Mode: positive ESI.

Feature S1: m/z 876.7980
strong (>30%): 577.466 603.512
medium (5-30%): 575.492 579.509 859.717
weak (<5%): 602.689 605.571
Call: Ion formula probably C55H106NO6+. A better scan would help confirm this. RT 28.3 min.

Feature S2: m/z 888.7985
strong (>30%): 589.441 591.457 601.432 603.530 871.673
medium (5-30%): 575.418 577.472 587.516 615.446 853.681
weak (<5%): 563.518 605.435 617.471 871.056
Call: Ion formula C56H106NO6+; adduct and structure open. A better scan would help confirm this. Some main peaks are unassigned, so the spectrum may be mixed. RT 28.0 min.

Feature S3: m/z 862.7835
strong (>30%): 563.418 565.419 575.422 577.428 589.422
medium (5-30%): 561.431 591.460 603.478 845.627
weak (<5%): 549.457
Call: Ion formula probably C54H104NO6+. A better scan would help confirm this. Some main peaks are unassigned, so the spectrum may be mixed. RT 27.9 min.

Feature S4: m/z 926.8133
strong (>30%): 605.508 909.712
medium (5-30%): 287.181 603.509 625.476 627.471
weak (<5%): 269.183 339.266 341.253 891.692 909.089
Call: Ion formula C59H108NO6+; adduct and structure open. A better scan would help confirm this. RT 28.0 min.

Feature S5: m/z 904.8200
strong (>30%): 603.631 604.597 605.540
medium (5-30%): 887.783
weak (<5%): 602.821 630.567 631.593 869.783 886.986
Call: Ion formula probably C57H108NO6+. The selected precursor is its M+2 isotope peak. RT 28.0 min.

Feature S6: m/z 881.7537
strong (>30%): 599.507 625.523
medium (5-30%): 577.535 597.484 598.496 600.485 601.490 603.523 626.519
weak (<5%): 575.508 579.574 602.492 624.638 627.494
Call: Ion formula C55H102NaO6+; adduct and structure open. A better scan would help confirm this. RT 28.2 min.

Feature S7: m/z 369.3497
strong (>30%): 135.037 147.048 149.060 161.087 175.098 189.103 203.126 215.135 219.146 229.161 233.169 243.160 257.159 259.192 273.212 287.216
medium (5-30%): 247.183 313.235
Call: Ion formula C27H45+; adduct and structure open. A better scan would help confirm this. Some main peaks are unassigned, so the spectrum may be mixed. RT 28.2 min.

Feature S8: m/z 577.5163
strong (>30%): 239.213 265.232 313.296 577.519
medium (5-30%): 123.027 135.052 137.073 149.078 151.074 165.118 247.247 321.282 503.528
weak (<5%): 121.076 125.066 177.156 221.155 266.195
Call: Ion formula C37H69O4+; adduct and structure open. A better scan would help confirm this. Some main peaks are unassigned, so the spectrum may be mixed. RT 28.2 min.

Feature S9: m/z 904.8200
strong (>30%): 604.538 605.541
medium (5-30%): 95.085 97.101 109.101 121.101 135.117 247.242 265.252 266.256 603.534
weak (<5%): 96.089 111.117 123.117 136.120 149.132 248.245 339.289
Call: Ion formula C57H108NO6+; adduct and structure open. The selected precursor is its M+2 isotope peak. RT 28.0 min.

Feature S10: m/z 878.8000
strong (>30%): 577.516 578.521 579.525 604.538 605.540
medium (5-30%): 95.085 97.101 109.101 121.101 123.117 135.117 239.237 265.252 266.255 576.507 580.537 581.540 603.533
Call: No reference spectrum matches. No formula scored well. By mass alone: 135.117 C10H15+, 123.117 C9H15+, 121.101 C9H13+, 109.101 C8H13+, 97.101 C7H13+, 95.085 C7H11+. RT 28.2 min.

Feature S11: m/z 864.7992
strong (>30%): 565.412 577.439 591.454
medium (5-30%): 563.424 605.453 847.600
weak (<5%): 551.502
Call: Ion formula probably C54H106NO6+. Some main peaks are unassigned, so the spectrum may be mixed. RT 28.2 min.

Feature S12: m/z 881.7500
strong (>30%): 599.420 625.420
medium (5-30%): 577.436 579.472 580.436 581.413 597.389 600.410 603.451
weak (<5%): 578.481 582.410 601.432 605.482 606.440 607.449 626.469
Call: Ion formula probably C55H102NaO6+. A better scan would help confirm this. Some main peaks are unassigned, so the spectrum may be mixed. RT 28.1 min.

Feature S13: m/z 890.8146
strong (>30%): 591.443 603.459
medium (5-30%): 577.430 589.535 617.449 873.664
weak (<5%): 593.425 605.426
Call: Ion formula probably C56H108NO6+. A better scan would help confirm this. Some main peaks are unassigned, so the spectrum may be mixed. RT 28.2 min.

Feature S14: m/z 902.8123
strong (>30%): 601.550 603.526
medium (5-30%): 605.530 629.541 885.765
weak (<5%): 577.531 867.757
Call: Ion formula probably C57H108NO6+. A better scan would help confirm this. RT 28.2 min.

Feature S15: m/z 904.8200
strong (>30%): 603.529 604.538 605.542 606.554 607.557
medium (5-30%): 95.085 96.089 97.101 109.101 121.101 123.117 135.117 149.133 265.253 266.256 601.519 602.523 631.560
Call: Ion formula C57H108NO6+; adduct and structure open. The selected precursor is its M+2 isotope peak. RT 28.2 min.

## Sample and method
Acquired on: LTQ Velos ETD
Method: LC-MS/MS lipidomics positive mode
Run type: pooled QC
Title: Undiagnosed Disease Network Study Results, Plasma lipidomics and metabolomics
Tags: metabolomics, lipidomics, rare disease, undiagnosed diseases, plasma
